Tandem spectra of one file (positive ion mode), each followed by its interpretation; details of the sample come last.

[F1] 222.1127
Peak: 58.0656 / 347 <C3H8N+>; Peak: 73.0286 / 360 <C3H5O2+>; Peak: 89.0598 / 227; Peak: 90.9767 / 476; Peak: 91.0539 / 109 <C7H7+>
Peak: 119.0492 / 344 <C8H7O+>; Peak: 163.0393 / 122 <C9H7O3+ (C3H9N lost)>; Peak: 178.1225 / 381 <C11H16NO+ (CO2 lost)>; Peak: 199.9967 / 192; Peak: 222.1126 / 1000 <C12H16NO3+ (precursor)>
Best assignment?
Tentative composition C12H16NO3+. RT = 111 s

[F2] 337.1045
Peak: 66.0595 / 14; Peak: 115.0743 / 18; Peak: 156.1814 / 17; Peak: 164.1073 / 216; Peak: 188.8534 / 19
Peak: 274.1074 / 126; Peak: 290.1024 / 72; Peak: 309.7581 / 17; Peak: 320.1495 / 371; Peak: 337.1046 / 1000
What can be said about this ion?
The ion is C18H18NaO5+. This ion alone may not settle the call. RT = 112 s

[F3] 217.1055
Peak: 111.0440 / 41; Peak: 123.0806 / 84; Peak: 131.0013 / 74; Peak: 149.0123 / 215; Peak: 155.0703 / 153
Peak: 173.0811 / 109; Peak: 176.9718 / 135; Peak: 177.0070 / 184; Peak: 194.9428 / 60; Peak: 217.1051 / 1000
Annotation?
Not annotated. RT = 113 s

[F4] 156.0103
Peak: 56.9653 / 110; Peak: 65.0390 / 157 <C5H5+ (CHNO2S lost)>; Peak: 68.0499 / 167 <C4H6N+ (C2O2S lost)>; Peak: 72.9375 / 163; Peak: 92.0495 / 759 <C6H6N+ (O2S lost)>
Peak: 108.0444 / 1000 <C6H6NO+ (OS lost)>; Peak: 110.0601 / 327; Peak: 113.9637 / 415 <C3NO2S+ (C3H6 lost)>; Peak: 131.9742 / 148; Peak: 156.0113 / 108 <C6H6NO2S+ (precursor)>
Annotation?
C6H6NO2S+; most likely C6H5NO2S as [M+H]+. No structure assigned. RT = 117 s

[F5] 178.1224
Peak: 58.0656 / 161 <C3H8N+>; Peak: 59.0735 / 14; Peak: 73.0287 / 55; Peak: 91.0542 / 86 <C7H7+ (C4H9NO lost)>; Peak: 105.0335 / 37 <C7H5O+ (C4H11N lost)>
Peak: 119.0492 / 365 <C8H7O+ (C3H9N lost)>; Peak: 120.0525 / 34; Peak: 128.9508 / 22; Peak: 155.9745 / 16; Peak: 178.1226 / 1000 <C11H16NO+ (precursor)>
What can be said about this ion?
C11H16NO+; most likely C11H16NO as [M]+. No structure assigned. RT = 119 s.
Chance of each structure for C11H16NO [M]+: trimethyl(phenacyl)azanium, C[N+](C)(C)CC(=O)c1ccccc1 0.52 | not listed 0.48

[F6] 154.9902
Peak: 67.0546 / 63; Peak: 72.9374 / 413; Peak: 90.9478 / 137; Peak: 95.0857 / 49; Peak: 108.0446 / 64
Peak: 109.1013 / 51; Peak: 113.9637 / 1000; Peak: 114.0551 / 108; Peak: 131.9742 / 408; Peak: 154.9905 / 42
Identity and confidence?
Reads as inorganic or metal-containing ion. RT = 120 s

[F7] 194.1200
Peak: 58.0656 / 143 <C3H8N+>; Peak: 59.0497 / 36 <C3H7O+>; Peak: 87.0443 / 58 <C4H7O2+>; Peak: 89.0598 / 567; Peak: 133.0859 / 150
Peak: 135.0441 / 436 <C8H7O2+ (C3H9N lost)>; Peak: 136.0476 / 56; Peak: 138.0663 / 262; Peak: 170.9722 / 41; Peak: 194.1176 / 1000 <C11H16NO2+ (precursor)>
What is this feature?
C11H16NO2+; most likely C11H15NO2 as [M+H]+. No structure assigned. RT = 121 s

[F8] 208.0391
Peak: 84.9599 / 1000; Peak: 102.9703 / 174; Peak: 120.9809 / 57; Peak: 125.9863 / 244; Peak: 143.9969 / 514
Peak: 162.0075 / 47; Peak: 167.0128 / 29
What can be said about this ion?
Reads as calcium adduct ion (CaC7H10N3O2+). RT = 121 s

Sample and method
Sample origin: Homo sapiens
Mass spectrometer: Q Exactive
Study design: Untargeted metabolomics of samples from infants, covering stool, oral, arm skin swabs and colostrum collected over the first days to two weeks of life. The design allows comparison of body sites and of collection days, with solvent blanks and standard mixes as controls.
Sample: extract: ethanol-water (9:1); method: C18 reverse phase, positive ESI, Q Exactive; run type: standard
